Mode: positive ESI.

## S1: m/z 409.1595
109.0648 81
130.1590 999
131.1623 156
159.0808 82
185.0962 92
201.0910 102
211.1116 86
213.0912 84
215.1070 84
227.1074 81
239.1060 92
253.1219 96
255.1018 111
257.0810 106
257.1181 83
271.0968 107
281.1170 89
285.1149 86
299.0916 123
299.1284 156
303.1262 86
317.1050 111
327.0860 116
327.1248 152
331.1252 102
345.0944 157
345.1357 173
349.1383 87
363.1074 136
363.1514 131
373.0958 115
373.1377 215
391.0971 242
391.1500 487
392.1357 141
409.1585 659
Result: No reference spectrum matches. Candidate ion formulas, none certain: C19H25N2O8+ (53% of fragment height). If right, neutral C19H24N2O8, [M+H]+. Under C19H25N2O8+: fragments: 391.1500 C19H23N2O7+, 299.1284 C18H19O4+. Losses from the precursor: H2O to 391.1500, 2 H2O to 373.1377. RT 2.6 min.

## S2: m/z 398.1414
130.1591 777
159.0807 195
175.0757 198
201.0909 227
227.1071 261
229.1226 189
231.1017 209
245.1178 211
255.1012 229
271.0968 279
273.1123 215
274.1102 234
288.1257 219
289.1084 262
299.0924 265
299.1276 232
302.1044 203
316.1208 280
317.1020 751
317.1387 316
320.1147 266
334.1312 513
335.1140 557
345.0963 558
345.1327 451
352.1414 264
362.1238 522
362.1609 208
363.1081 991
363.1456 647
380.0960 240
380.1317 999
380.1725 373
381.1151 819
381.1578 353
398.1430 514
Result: Reads as calcium adduct ion (CaC13H30N2O7S+). RT 2.6 min.

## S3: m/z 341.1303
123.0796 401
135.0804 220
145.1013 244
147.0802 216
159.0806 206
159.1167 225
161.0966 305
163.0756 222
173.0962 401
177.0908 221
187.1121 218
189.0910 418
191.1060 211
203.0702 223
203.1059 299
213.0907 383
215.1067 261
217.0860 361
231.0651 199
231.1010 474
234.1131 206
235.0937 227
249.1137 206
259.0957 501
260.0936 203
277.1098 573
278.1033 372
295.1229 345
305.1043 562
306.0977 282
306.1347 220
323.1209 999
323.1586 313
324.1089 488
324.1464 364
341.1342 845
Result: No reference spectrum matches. No formula scored well. Losses from the precursor: H2O to 323.1209. Small ions: 159.1167 C12H15+, 145.1013 C11H13+, 135.0804 C9H11O+. RT 2.7 min.

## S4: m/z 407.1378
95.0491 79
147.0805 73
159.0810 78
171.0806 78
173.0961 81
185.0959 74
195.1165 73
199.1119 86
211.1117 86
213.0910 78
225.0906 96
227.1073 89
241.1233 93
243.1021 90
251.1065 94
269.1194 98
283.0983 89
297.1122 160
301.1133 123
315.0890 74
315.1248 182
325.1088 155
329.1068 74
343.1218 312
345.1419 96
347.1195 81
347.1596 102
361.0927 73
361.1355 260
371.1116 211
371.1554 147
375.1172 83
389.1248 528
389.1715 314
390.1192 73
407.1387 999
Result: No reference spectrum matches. No formula scored well. Losses from the precursor: CH2O2 + H2O to 343.1218. Small ions: 95.0491 C6H7O+. RT 2.7 min.

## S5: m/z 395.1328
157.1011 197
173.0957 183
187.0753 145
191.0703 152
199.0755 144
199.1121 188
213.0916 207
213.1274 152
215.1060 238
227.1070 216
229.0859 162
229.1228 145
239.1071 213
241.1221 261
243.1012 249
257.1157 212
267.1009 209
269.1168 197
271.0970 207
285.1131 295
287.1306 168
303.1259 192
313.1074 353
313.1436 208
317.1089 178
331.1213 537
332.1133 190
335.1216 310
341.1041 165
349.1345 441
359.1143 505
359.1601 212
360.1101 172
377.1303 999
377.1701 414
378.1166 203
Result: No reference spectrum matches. No formula scored well. Small ions: 157.1011 C12H13+. RT 2.7 min.

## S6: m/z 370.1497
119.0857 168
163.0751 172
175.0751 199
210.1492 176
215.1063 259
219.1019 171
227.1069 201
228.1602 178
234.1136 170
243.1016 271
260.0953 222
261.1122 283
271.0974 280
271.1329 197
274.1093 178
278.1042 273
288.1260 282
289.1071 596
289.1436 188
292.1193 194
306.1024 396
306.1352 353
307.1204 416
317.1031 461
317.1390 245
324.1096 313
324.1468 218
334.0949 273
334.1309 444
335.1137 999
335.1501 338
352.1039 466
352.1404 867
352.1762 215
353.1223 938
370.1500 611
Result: Fragment formulas: 353.1223 C17H21O8+, 335.1137 C17H19O7+, 317.1031 C17H17O6+, 289.1071 C16H17O5+, 271.0974 C16H15O4+, 261.1122 C15H17O4+. Composition C17H24NO8+; not identified further. RT 2.7 min.

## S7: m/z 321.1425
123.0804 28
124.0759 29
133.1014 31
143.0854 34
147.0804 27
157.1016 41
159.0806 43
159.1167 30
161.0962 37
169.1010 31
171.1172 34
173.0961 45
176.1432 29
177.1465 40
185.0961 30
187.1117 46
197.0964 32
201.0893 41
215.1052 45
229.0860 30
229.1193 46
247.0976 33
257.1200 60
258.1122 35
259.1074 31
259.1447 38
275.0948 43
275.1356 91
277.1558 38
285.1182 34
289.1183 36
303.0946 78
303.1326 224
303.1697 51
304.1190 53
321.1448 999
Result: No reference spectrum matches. No formula scored well. Losses from the precursor: H2O to 303.1326. Small ions: 169.1010 C13H13+, 159.1167 C12H15+, 157.1016 C12H13+, 143.0854 C11H11+, 133.1014 C10H13+, 124.0759 C7H10NO+, 123.0804 C8H11O+. RT 2.7 min.

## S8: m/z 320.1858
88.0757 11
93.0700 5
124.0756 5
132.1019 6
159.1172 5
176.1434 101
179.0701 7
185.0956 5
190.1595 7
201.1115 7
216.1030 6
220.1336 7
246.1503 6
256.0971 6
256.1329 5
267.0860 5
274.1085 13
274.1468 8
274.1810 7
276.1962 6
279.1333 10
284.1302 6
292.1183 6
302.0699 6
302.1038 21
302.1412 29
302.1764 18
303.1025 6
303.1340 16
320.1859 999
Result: Main product ions: 274.1810 C17H24NO2+, 220.1336 C13H18NO2+, 190.1595 C13H20N+, 179.0701 C10H11O3+, 176.1434 C12H18N+, 88.0757 C4H10NO+. Likely formula C18H25NO4 ([M+H]+, ion C18H26NO4+). RT 2.7 min.

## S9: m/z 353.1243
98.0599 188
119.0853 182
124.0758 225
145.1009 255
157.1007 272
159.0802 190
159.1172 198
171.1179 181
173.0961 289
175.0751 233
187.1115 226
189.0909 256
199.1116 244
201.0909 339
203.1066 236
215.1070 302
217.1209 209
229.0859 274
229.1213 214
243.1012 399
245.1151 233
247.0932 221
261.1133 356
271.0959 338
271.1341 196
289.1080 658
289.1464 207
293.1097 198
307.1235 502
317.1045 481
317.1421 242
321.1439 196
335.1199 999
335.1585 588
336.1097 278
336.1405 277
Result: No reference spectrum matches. No formula scored well. Losses from the precursor: 2 H2O to 317.1045, CH2O2 + H2O to 289.1080. Small ions: 159.1172 C12H15+, 157.1007 C12H13+, 145.1009 C11H13+, 124.0758 C7H10NO+, 119.0853 C9H11+, 98.0599 C5H8NO+. RT 2.7 min.

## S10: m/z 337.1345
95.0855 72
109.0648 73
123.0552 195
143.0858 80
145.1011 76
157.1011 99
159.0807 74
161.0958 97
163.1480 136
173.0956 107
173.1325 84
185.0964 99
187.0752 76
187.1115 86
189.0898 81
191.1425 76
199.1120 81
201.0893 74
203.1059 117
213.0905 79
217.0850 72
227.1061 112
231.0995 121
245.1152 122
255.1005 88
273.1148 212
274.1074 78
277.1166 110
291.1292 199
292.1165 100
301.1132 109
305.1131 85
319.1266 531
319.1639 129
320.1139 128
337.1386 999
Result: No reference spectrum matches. No formula scored well. Losses from the precursor: 2 H2O to 301.1132, CH2O2 to 291.1292. Small ions: 173.1325 C13H17+, 157.1011 C12H13+, 145.1011 C11H13+, 143.0858 C11H11+, 123.0552 C6H7N2O+, 109.0648 C7H9O+, 95.0855 C7H11+. RT 2.8 min.

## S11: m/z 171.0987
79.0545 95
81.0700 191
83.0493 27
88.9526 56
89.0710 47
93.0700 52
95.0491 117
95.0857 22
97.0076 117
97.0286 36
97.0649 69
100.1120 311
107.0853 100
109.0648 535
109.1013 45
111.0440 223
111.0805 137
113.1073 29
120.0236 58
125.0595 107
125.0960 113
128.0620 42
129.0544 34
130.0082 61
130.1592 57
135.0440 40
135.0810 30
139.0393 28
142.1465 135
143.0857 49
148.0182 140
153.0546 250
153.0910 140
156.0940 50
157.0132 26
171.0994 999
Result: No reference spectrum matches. No formula scored well. Small ions: 125.0595 C7H9O2+, 113.1073 C6H13N2+, 111.0440 C6H7O2+, 97.0649 C6H9O+, 97.0286 C5H5O2+, 95.0491 C6H7O+. RT 2.8 min.

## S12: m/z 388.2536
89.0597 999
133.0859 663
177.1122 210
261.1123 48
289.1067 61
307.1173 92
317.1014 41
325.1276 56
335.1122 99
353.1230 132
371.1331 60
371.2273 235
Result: [M+NH4]+ of C16H34O9, probably Octaethylene glycol, OCCOCCOCCOCCOCCOCCOCCOCCO. Likely class: Organooxygen compounds. RT 2.8 min.
Possible structures for C16H34O9 [M+NH4]+ (probability): Octaethylene glycol, OCCOCCOCCOCCOCCOCCOCCOCCO 0.88; other 0.12

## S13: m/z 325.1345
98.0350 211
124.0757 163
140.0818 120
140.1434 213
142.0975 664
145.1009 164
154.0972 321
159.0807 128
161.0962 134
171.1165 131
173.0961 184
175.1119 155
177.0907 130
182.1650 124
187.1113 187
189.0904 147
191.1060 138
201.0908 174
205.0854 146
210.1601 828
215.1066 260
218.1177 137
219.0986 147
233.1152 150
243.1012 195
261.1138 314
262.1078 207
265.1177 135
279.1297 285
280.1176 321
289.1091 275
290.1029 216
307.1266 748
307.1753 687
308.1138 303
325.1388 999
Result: Best ion formula, uncertain: C16H19F2N2O3+. RT 2.8 min.

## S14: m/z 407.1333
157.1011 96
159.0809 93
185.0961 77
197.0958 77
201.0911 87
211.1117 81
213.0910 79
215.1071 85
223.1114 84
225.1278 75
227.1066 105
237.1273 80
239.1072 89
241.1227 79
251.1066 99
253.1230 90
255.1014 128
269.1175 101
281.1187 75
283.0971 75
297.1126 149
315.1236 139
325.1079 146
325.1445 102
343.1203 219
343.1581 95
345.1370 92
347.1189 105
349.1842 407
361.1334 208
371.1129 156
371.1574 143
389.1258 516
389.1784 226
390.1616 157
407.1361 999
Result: Best ion formula, uncertain: C20H23O9+. Another ion of the same compound would help confirm this. RT 2.8 min.

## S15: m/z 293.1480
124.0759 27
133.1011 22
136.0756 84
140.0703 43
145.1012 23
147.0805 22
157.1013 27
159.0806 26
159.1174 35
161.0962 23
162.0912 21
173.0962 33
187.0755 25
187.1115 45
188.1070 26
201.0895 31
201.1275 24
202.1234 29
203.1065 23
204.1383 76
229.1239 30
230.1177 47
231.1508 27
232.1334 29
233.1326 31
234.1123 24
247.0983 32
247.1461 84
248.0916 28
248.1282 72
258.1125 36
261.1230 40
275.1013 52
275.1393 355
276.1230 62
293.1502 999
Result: Likely formula C15H20N2O4 ([M+H]+, ion C15H21N2O4+). RT 2.8 min.

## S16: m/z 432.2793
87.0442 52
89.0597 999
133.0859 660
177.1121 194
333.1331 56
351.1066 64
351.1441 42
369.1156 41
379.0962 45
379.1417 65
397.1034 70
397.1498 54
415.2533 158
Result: Fragments: 133.0859 C6H13O3+, 89.0597 C4H9O2+. [M+NH4]+ of C18H38O10; probably Nonaethylene glycol, OCCOCCOCCOCCOCCOCCOCCOCCOCCO or a near isomer. Likely class: Organooxygen compounds. RT 2.9 min.
Possible structures for C18H38O10 [M+NH4]+ (probability): Nonaethylene glycol, OCCOCCOCCOCCOCCOCCOCCOCCOCCO 0.47; other 0.53

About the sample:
Source given for the study: environmental samples
Instrument: Q Exactive
Preparation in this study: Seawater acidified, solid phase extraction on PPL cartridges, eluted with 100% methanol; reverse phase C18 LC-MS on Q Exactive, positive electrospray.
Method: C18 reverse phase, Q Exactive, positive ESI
Extract: solid phase extraction (PPL), methanol
Material: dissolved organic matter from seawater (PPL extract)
Title: Lab ETNP 2017 and 2018
